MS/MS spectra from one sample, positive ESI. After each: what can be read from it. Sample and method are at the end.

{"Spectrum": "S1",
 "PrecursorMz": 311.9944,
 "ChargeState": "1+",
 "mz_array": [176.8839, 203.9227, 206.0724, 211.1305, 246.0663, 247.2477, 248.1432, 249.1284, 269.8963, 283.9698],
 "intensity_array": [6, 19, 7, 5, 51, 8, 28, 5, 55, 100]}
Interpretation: Likely inorganic or metal-containing ion. This scan alone may not settle the call. RT 5.6 min. Collision energy 35.

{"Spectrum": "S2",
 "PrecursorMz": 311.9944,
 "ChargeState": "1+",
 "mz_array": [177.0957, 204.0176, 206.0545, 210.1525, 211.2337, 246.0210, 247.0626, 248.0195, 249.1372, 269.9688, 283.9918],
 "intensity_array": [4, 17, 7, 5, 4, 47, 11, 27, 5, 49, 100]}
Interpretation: Likely metal adduct ion. This scan alone may not settle the call. RT 5.8 min. Collision energy 35.

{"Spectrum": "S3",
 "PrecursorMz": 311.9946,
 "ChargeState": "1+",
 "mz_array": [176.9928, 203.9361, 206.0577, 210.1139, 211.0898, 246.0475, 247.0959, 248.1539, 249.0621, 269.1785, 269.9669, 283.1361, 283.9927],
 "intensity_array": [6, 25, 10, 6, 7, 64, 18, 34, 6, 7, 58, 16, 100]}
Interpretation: Likely metal adduct ion. This scan alone may not settle the call. RT 5.7 min. Collision energy 35.

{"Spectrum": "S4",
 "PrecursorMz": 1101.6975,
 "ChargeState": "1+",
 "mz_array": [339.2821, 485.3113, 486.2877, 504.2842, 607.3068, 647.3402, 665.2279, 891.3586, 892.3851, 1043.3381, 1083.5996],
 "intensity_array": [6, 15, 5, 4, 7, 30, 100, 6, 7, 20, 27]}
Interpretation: [M+H]+ of C60H92N8O11; a weak lead is Aureobasidin A, CCC(C)C1NC(=O)C2CCCN2C(=O)C(Cc2ccccc2)N(C)C(=O)C(Cc2ccccc2)NC(=O)C(C(C)C)N(C)C(=O)C(C(C)CC)OC(=O)C(C(C)(C)O)N(C)C(=O)C(CC(C)C)NC(=O)C(C(C)C)N(C)C1=O or something close to it. RT 5.8 min. Collision energy 35.
Structure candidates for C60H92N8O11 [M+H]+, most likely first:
- Aureobasidin A, CCC(C)C1NC(=O)C2CCCN2C(=O)C(Cc2ccccc2)N(C)C(=O)C(Cc2ccccc2)NC(=O)C(C(C)C)N(C)C(=O)C(C(C)CC)OC(=O)C(C(C)(C)O)N(C)C(=O)C(CC(C)C)NC(=O)C(C(C)C)N(C)C1=O, p=56%
- none of these, p=44%

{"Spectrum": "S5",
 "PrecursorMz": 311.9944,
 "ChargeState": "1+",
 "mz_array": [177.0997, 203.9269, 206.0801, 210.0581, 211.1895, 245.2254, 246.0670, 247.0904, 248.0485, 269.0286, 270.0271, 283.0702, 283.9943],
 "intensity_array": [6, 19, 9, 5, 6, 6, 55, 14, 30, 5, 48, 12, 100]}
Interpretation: Likely inorganic or metal-containing ion. This scan alone may not settle the call. RT 5.9 min. Collision energy 35.

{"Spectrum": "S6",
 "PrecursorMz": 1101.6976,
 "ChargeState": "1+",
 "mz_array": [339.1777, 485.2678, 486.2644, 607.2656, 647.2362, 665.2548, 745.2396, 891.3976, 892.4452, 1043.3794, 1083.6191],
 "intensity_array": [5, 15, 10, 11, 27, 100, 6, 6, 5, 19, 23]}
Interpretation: [M+H]+ of C60H92N8O11; a weak lead is Aureobasidin A, CCC(C)C1NC(=O)C2CCCN2C(=O)C(Cc2ccccc2)N(C)C(=O)C(Cc2ccccc2)NC(=O)C(C(C)C)N(C)C(=O)C(C(C)CC)OC(=O)C(C(C)(C)O)N(C)C(=O)C(CC(C)C)NC(=O)C(C(C)C)N(C)C1=O or something close to it. RT 5.7 min. Collision energy 35.

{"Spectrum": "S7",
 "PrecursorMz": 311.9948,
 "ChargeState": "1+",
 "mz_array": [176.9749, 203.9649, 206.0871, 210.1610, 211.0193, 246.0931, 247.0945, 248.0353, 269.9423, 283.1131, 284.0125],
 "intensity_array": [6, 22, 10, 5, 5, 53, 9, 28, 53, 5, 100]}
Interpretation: Likely metal adduct ion. This scan alone may not settle the call. RT 5.7 min. Collision energy 35.

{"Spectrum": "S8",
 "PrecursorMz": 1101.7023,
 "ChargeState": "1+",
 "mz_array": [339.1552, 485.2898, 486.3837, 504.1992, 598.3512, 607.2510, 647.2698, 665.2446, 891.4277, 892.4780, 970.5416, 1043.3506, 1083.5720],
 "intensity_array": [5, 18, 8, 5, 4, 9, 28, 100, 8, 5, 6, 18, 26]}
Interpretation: [M+H]+ of C60H92N8O11; a weak lead is Aureobasidin A, CCC(C)C1NC(=O)C2CCCN2C(=O)C(Cc2ccccc2)N(C)C(=O)C(Cc2ccccc2)NC(=O)C(C(C)C)N(C)C(=O)C(C(C)CC)OC(=O)C(C(C)(C)O)N(C)C(=O)C(CC(C)C)NC(=O)C(C(C)C)N(C)C1=O or something close to it. RT 5.7 min. Collision energy 35.

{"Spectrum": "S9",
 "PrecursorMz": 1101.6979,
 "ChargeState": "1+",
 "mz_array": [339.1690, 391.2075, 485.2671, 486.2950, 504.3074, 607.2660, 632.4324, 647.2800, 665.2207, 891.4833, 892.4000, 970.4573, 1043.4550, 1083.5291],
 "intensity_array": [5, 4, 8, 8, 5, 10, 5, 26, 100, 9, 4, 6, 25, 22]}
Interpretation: [M+H]+ of C60H92N8O11; a weak lead is Aureobasidin A, CCC(C)C1NC(=O)C2CCCN2C(=O)C(Cc2ccccc2)N(C)C(=O)C(Cc2ccccc2)NC(=O)C(C(C)C)N(C)C(=O)C(C(C)CC)OC(=O)C(C(C)(C)O)N(C)C(=O)C(CC(C)C)NC(=O)C(C(C)C)N(C)C1=O or something close to it. RT 5.8 min. Collision energy 35.
Structure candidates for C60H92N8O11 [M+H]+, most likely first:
- Aureobasidin A, CCC(C)C1NC(=O)C2CCCN2C(=O)C(Cc2ccccc2)N(C)C(=O)C(Cc2ccccc2)NC(=O)C(C(C)C)N(C)C(=O)C(C(C)CC)OC(=O)C(C(C)(C)O)N(C)C(=O)C(CC(C)C)NC(=O)C(C(C)C)N(C)C1=O, p=56%
- none of these, p=44%

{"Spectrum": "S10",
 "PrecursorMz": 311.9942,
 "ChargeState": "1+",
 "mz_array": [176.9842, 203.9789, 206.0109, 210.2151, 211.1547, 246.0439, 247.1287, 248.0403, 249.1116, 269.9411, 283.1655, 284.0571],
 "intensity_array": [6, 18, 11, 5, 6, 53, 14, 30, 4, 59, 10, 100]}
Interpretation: Likely metal adduct ion. This scan alone may not settle the call. RT 5.8 min. Collision energy 35.

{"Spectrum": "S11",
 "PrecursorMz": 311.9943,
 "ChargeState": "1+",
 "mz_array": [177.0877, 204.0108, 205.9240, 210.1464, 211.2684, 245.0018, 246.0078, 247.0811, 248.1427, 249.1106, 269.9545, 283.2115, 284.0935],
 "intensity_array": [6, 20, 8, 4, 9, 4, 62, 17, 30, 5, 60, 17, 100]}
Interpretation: Likely inorganic or metal-containing ion. This scan alone may not settle the call. RT 5.8 min. Collision energy 35.

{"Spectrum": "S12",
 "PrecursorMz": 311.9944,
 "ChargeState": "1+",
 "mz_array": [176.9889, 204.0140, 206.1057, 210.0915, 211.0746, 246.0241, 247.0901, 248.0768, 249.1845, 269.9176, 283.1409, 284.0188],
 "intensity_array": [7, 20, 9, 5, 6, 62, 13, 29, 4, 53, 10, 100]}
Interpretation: Likely inorganic or metal-containing ion. This scan alone may not settle the call. RT 6.0 min. Collision energy 35.

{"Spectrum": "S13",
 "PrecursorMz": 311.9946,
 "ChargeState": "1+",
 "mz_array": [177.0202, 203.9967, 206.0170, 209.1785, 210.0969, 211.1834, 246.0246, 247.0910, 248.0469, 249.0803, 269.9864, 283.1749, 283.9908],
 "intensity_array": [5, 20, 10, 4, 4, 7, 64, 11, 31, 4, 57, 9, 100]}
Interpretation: Likely metal adduct ion. This scan alone may not settle the call. RT 5.7 min. Collision energy 35.

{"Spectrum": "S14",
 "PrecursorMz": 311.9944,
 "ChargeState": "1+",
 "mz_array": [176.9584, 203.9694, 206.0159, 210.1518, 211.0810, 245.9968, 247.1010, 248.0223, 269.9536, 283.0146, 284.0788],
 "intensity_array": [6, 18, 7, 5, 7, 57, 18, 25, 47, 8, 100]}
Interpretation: Likely inorganic or metal-containing ion. This scan alone may not settle the call. RT 5.9 min. Collision energy 35.

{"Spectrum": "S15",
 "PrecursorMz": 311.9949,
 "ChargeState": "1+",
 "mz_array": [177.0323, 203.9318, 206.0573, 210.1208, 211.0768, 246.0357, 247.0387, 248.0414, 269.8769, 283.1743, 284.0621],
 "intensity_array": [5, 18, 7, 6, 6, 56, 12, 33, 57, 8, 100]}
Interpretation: Likely inorganic or metal-containing ion. This scan alone may not settle the call. RT 5.9 min. Collision energy 35.

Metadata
Study organism: Brassica oleracea var. capitata
Instrument: LTQ-FT (Thermo Fisher Scientific)
Sample metadata: organism: Brassica oleracea var. capitata; tissue: leaf; cultivar: Satsuki Jouou
Data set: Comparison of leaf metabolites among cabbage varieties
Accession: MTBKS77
